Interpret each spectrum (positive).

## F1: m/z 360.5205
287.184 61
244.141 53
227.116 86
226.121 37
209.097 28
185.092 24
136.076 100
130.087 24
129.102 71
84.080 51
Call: Small ions: 136.076 C8H10NO+. Commonly read as 136.076 (tyrosine immonium), though other structures fit. It comes off at 135 s.

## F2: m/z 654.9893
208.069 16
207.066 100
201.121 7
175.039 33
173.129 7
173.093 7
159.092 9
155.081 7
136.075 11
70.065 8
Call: Small ions: 70.065 C4H8N+. It comes off at 213 s.

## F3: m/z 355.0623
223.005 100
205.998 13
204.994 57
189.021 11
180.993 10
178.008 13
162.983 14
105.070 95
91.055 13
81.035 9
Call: Small ions: 105.070 C8H9+, 91.055 C7H7+. It comes off at 242 s.

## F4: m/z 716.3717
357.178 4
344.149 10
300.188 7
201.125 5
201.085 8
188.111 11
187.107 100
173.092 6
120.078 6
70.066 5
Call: Small ions: 173.092 C7H13N2O3+, 70.066 C4H8N+. It comes off at 251 s.

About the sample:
Species: Acinonyx jubatus
Acquired on: maXis
This injection: method: C18 positive ESI maXis; time: DAY 181; health: healthy; material: feces
Study: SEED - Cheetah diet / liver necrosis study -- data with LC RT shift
